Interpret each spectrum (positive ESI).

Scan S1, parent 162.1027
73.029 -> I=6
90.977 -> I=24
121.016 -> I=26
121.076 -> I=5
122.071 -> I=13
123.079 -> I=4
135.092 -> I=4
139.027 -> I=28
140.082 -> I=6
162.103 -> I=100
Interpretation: The ion is C9H12N3+. A better scan would help confirm this. Retention time: 7.6 min.

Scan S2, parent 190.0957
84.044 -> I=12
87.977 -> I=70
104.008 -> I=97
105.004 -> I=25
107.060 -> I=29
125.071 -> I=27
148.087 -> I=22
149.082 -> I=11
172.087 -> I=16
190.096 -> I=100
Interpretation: Low-mass fragments fit 107.060 C6H7N2+, 84.044 C4H6NO+. Retention time: 7.6 min.

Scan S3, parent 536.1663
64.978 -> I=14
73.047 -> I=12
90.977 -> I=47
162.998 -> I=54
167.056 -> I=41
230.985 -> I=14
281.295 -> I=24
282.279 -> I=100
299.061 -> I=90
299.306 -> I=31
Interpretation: Reads as siloxane background ion. A better scan would help confirm this. Confidence 0.93. Retention time: 7.6 min.

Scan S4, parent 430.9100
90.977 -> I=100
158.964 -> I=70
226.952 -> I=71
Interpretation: Reads as inorganic or metal-containing ion. Confidence 0.80. Retention time: 7.7 min.

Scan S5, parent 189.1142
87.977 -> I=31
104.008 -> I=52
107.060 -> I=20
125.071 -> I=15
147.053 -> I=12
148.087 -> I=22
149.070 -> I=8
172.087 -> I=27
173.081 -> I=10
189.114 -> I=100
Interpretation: Tentative composition C10H13N4+. Retention time: 7.7 min.

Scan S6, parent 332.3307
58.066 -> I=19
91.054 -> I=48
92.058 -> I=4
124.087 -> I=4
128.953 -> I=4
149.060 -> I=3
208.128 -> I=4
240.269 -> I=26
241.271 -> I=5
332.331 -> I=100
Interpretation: Tentatively Benzyl-dimethyl-tetradecylammonium, CCCCCCCCCCCCCC[N+](C)(C)Cc1ccccc1 or a related isomer (C23H42N, [M]+). Likely class: Benzene and substituted derivatives. A better scan would help confirm this. Confidence 0.54. Retention time: 7.7 min.
Fragment ions: 58.066 C3H8N+ | 91.054 C7H7+ | 240.269 C16H34N+ | 332.331 C23H42N+ (precursor)
Possible structures (probability): Benzyl-dimethyl-tetradecylammonium, CCCCCCCCCCCCCC[N+](C)(C)Cc1ccccc1 as [M]+: 0.54 | N-benzylhexadecan-1-amine, CCCCCCCCCCCCCCCCNCc1ccccc1 as [M+H]+: 0.03 | not listed: 0.43

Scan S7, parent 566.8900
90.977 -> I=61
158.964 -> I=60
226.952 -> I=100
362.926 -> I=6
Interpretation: Reads as inorganic or metal-containing ion. Confidence 0.80. Retention time: 7.7 min.

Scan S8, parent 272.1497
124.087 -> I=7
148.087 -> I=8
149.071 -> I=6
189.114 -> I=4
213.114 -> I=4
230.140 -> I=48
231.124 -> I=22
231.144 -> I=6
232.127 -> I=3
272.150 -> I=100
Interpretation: Tentative composition C14H18N5O+. This ion alone may not settle the call. Confidence 0.86. Retention time: 7.7 min.
Fragment ions: 124.087 C6H10N3+ | 148.087 C8H10N3+ | 149.071 C8H9N2O+ | 189.114 C10H13N4+ | 213.114 C12H13N4+ | 230.140 C12H16N5+ | 231.124 C12H15N4O+ | 272.150 C14H18N5O+ (precursor)

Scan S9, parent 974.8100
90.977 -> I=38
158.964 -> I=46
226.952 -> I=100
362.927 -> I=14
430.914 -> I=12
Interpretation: Reads as salt cluster ion (C14H10O24F6Na13+). Confidence 0.88. Retention time: 7.7 min.

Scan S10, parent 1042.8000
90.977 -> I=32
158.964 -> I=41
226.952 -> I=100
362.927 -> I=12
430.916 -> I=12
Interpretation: Reads as salt cluster ion (C15H11O26F6Na14+). Confidence 0.90. Retention time: 7.7 min.

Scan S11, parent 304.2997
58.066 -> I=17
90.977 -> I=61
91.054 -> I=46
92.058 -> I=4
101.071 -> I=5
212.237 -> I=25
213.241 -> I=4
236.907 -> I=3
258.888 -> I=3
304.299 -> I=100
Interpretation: The ion is C21H38N+. Likely class: Benzene and substituted derivatives. A better scan would help confirm this. Confidence 0.98. Retention time: 7.7 min.
Fragment ions: 58.066 C3H8N+ | 91.054 C7H7+ | 212.237 C14H30N+ | 304.299 C21H38N+ (precursor)

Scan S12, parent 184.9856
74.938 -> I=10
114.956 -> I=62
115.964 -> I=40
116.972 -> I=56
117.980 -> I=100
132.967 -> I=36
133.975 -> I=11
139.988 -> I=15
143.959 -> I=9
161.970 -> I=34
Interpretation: Reads as inorganic or metal-containing ion. Confidence 0.80. Retention time: 7.7 min.

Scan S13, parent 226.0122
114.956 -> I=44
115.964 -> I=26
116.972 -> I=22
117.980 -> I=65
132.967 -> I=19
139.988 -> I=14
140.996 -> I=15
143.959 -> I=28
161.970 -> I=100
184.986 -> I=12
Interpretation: Reads as inorganic or metal-containing ion. Confidence 0.80. Retention time: 7.7 min.

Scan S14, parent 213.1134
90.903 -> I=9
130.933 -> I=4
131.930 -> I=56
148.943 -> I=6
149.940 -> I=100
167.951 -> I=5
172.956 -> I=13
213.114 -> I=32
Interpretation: Reads as inorganic or metal-containing ion. Confidence 0.80. Retention time: 7.7 min.

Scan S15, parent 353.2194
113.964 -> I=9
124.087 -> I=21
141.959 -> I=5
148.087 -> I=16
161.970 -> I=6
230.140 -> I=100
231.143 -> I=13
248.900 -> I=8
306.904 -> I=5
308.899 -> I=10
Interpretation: Reads as magnesium adduct ion (MgC13H35N3O4S+). Confidence 0.71. Retention time: 7.7 min.

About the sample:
Sample origin: Rattus norvegicus
Instrument: Q Exactive
Study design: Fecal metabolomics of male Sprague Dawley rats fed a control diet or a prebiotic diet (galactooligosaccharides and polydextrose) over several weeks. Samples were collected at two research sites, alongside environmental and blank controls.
Sample metadata: material: feces
Dataset: ONR RatStudy
Tags: Sleep Deprivation
Accession: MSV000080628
